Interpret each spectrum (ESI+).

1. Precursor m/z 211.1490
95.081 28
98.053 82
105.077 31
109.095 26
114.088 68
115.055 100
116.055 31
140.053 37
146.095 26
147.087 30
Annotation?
Fragments with one fitting formula: 115.055 C9H7+. No formula scored well. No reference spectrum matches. Retention 61 s.

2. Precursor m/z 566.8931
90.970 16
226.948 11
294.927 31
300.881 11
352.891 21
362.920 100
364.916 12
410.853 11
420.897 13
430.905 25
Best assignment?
Likely inorganic or metal-containing ion. This scan alone may not settle the call. Retention 114 s.

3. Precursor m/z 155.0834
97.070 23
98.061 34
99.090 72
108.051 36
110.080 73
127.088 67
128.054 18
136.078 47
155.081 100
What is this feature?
Losses from the precursor: CO to 127.088. Fragments with one fitting formula: 98.061 C5H8NO+. No formula scored well. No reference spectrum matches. Retention 174 s.

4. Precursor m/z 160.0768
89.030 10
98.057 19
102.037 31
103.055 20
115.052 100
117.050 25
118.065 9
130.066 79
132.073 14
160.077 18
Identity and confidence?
Ion formula probably C10H10NO+. Some main peaks are unassigned, so the spectrum may be mixed. Retention 192 s.

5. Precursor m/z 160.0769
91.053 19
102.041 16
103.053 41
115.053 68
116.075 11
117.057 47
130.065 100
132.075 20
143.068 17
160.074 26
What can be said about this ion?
C10H10NO+; most likely C10H9NO as [M+H]+. No structure assigned. Retention 195 s.
Annotated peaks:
  m/z 91.053 C7H7+ (loss of C3H3NO)
  m/z 103.053 C8H7+ (loss of C2H3NO)
  m/z 115.053 C9H7+ (loss of CH3NO)
  m/z 117.057 C8H7N+•
  m/z 130.065 C9H8N+ (loss of CH2O)
  m/z 160.074 C10H10NO+ (precursor)

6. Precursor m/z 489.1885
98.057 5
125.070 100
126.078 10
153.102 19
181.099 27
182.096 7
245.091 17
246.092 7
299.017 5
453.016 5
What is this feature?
Ion formula probably C20H33N4O6S2+. This scan alone may not settle the call. Retention 201 s.
Chance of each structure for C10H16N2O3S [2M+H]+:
  Cyclo(L-Pro-OMet), C[S+]([O-])CCC1NC(=O)C2CCCN2C1=O: 0.28
  not listed: 0.72
Annotated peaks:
  m/z 125.070 C6H9N2O+
  m/z 153.102 C8H13N2O+

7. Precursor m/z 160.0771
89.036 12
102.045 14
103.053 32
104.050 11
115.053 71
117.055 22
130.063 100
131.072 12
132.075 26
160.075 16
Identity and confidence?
Ion formula probably C10H10NO+. This scan alone may not settle the call. Retention 203 s.

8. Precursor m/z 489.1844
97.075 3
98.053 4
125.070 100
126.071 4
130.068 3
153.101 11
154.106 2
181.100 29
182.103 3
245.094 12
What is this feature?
Ion formula probably C20H33N4O6S2+. Retention 207 s.
Chance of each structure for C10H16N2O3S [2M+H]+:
  Cyclo(L-Pro-OMet), C[S+]([O-])CCC1NC(=O)C2CCCN2C1=O: 0.30
  not listed: 0.70
Annotated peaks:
  m/z 125.070 C6H9N2O+
  m/z 153.101 C8H13N2O+

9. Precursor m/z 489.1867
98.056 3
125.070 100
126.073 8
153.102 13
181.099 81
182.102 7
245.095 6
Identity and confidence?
Ion formula probably C20H33N4O6S2+. Retention 223 s.
Chance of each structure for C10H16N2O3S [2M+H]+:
  Cyclo(L-Pro-OMet), C[S+]([O-])CCC1NC(=O)C2CCCN2C1=O: 0.30
  not listed: 0.70
Annotated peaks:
  m/z 125.070 C6H9N2O+
  m/z 153.102 C8H13N2O+
  m/z 181.099 C6H17N2O2S+

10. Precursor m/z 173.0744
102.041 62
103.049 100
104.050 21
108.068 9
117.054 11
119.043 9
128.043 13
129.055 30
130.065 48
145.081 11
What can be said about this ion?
No formula scored well. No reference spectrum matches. Retention 232 s.

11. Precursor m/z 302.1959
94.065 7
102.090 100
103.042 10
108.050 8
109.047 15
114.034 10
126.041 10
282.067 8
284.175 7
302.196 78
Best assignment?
Fragments with one fitting formula: 94.065 C6H8N+. Formula candidates: C15H28NO5+, score 0.19. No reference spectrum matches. Retention 245 s.

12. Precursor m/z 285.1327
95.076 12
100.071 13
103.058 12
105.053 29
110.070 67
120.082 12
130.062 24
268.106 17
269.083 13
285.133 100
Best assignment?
Fragments with one fitting formula: 110.070 C5H8N3+. No formula scored well. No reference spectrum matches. Retention 247 s.

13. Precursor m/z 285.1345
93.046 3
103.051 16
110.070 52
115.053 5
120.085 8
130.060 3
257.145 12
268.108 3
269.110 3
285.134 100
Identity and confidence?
Ion formula probably C15H17N4O2+. This scan alone may not settle the call. Retention 262 s.
Chance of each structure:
  Phe-his, NC(Cc1ccccc1)C(=O)NC(Cc1cnc[nH]1)C(=O)O as [M+H-H2O]+: 0.24
  CYCLO(-HIS-PHE), O=C1NC(Cc2cnc[nH]2)C(=O)NC1Cc1ccccc1 as [M+H]+: 0.23
  not listed: 0.53
Annotated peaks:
  m/z 110.070 C5H8N3+ (loss of C10H9NO2)
  m/z 115.053 C9H7+ (loss of C6H10N4O2)
  m/z 130.060 C4H8N3O2+ (loss of C11H9N)
  m/z 268.108 C15H14N3O2+ (loss of NH3)
  m/z 285.134 C15H17N4O2+ (precursor)

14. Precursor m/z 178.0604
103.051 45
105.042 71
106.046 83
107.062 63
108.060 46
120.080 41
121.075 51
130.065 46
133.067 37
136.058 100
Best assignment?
No formula scored well. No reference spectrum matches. Retention 275 s.

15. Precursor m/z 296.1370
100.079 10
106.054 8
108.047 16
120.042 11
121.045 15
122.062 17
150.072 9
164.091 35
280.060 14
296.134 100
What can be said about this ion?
Likely N6,N6-Dimethyladenosine, CN(C)c1ncnc2c1ncn2C1OC(CO)C(O)C1O or a close isomer (C12H17N5O4, [M+H]+). Retention 281 s.

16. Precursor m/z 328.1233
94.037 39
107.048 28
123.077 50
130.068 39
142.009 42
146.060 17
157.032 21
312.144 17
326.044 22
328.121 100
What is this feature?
No formula scored well. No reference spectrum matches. Retention 292 s.

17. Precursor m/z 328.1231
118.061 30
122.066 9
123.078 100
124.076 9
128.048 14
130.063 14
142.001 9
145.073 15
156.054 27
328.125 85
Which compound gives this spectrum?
Fragments with one fitting formula: 128.048 C9H6N+, 124.076 C7H10NO+. No formula scored well. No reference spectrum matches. Retention 295 s.

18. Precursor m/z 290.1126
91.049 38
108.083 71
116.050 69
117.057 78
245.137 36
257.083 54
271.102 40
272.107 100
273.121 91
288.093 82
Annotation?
No formula scored well. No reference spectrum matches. Retention 300 s.

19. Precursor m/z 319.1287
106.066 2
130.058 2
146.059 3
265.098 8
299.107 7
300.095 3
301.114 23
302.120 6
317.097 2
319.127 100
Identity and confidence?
Losses from the precursor: H2O to 301.114. Fragments with one fitting formula: 106.066 C7H8N+. No formula scored well. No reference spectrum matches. Retention 305 s.

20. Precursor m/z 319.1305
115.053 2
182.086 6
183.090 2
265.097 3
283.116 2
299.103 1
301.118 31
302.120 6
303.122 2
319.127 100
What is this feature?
Losses from the precursor: H2O to 301.118, 3 H2O to 265.097. Fragments with one fitting formula: 115.053 C9H7+. No formula scored well. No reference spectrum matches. Retention 313 s.

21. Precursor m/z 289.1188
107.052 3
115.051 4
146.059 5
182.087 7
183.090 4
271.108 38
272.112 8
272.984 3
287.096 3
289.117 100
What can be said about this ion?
C15H17N2O4+; most likely C15H16N2O4 as [M+H]+. No structure assigned. Retention 320 s.
Annotated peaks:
  m/z 146.059 C9H8NO+ (loss of C6H9NO3)
  m/z 183.090 C12H11N2+ (loss of C3H6O4)
  m/z 271.108 C15H15N2O3+ (loss of H2O)
  m/z 289.117 C15H17N2O4+ (precursor)

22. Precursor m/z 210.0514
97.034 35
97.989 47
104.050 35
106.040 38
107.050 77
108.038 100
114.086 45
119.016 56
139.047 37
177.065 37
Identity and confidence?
Fragments with one fitting formula: 104.050 C7H6N+. No formula scored well. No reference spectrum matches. Retention 320 s.

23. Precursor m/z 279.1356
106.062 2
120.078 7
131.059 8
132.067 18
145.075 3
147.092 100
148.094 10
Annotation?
Likely alpha-ribazole, Cc1cc2ncn(C3OC(CO)C(O)C3O)c2cc1C (C14H18N2O4, [M+H]+). Likely class: Nucleoside and nucleotide analogues. Retention 335 s.
Chance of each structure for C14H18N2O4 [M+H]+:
  alpha-ribazole, Cc1cc2ncn(C3OC(CO)C(O)C3O)c2cc1C: 0.81
  not listed: 0.19
Annotated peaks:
  m/z 132.067 C8H8N2+•
  m/z 147.092 C9H11N2+ from *n1cnc2cc(C)c(C)cc21

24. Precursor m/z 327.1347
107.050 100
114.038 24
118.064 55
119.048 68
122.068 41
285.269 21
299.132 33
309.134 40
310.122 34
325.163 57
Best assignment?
Fragments with one fitting formula: 118.064 C8H8N+. No formula scored well. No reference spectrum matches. Retention 338 s.

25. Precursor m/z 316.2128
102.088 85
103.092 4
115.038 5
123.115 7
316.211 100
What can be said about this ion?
Ion formula probably C16H30NO5+. This spectrum alone may not be enough to confirm it. Retention 343 s.

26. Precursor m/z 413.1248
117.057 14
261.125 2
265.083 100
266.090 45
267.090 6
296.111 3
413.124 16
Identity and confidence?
No formula scored well. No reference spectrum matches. Retention 347 s.

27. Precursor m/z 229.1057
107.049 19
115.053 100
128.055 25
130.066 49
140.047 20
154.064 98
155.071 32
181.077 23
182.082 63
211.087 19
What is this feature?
Fragments with one fitting formula: 107.049 C7H7O+. No formula scored well. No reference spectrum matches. Retention 358 s.

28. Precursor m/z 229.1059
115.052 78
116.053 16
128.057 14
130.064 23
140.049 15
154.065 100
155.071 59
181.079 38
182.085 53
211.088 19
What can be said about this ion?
Fragments with one fitting formula: 130.064 C9H8N+. No formula scored well. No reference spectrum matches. Retention 361 s.

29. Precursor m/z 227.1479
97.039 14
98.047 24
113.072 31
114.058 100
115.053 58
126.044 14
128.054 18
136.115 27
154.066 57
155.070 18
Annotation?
Fragments with one fitting formula: 97.039 C4H5N2O+. No formula scored well. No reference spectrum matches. Retention 367 s.

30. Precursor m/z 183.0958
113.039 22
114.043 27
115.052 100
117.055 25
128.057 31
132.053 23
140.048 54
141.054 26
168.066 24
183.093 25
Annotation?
No formula scored well. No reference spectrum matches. Retention 370 s.

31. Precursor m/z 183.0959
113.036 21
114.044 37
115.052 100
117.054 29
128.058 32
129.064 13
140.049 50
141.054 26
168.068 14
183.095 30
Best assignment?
No formula scored well. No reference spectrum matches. Retention 373 s.

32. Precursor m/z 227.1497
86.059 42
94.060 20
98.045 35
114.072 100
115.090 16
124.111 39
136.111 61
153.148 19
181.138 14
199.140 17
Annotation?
Losses from the precursor: C2H2O3 to 153.148. Fragments with one fitting formula: 124.111 C8H14N+, 86.059 C4H8NO+. No formula scored well. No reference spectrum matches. Retention 384 s.

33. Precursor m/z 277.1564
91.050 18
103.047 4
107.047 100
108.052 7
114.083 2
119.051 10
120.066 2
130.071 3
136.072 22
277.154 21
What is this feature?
Ion formula C15H21N2O3+; adduct and structure open. This scan alone may not settle the call. Some main peaks are unassigned, so the spectrum may be mixed. Retention 424 s.

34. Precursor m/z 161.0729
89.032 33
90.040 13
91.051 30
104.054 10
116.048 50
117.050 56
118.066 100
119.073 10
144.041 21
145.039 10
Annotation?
Losses from the precursor: HNCO to 118.066. No formula scored well. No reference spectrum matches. Retention 424 s.

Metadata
Organism or sample type: Paracoccus homiensis
Instrument: micrOTOF-Q II
Preparation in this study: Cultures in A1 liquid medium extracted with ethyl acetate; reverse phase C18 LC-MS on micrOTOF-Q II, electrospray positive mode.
Sample: material: bacterial culture extract; insecticidal activity class: C; medium: A1 liquid medium; extract: ethyl acetate; method: C18 reverse phase, ESI positive, micrOTOF-Q II
Project: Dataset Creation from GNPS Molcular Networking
Tags: Marine, Bacteria
Repository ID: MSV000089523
